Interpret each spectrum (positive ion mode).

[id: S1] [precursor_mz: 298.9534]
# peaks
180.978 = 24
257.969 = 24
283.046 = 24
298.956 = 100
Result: Reads as inorganic or metal-containing ion. Eluted at 50 s.

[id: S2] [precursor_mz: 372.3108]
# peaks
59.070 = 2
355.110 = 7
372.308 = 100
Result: Best ion formula, uncertain: C21H42NO4+. Eluted at 107 s.

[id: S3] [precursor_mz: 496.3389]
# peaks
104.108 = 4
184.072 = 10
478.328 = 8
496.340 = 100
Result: Best ion formula, uncertain: C24H51NO7P+. Class: Glycerophospholipids. Eluted at 174 s.
Peak assignments: 496.340 C24H51NO7P+ precursor; 478.328 C24H49NO6P+ loss of H2O; 184.072 C5H15NO4P+; 104.108 C5H14NO+

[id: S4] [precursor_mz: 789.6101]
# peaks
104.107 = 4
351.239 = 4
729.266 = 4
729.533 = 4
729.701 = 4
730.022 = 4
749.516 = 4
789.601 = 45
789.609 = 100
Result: Best ion formula, uncertain: C43H86N2O8P+. Eluted at 211 s.

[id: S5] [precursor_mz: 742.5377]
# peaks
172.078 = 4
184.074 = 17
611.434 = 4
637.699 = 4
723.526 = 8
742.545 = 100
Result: Likely formula C41H76NO8P ([M+H]+, ion C41H77NO8P+). Eluted at 456 s.
Peak assignments: 742.545 C41H77NO8P+ precursor; 184.074 C5H15NO4P+

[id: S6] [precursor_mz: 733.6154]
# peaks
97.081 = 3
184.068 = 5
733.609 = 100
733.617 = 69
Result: Best ion formula, uncertain: C41H86N2O6P+. Eluted at 693 s.

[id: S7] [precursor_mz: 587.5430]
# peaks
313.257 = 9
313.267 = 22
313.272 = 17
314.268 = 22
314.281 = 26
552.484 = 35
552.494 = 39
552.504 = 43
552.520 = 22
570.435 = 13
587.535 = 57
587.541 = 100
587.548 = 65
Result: Best ion formula, uncertain: C35H72NO5+. The selected precursor is its M+1 isotope peak. Eluted at 825 s.

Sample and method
Sample origin: Homo sapiens
Preparation in this study: Plasma lipid extraction; UPLC (ACQUITY H-Class) coupled to TripleTOF 5600 mass spectrometer.
Sample: clinical group: cervical intraepithelial neoplasia grade 2/3; material: plasma
Study: Comparable plasma lipid changes in patients with high-grade cervical intraepithelial neoplasia and patients with cervical cancer
MassIVE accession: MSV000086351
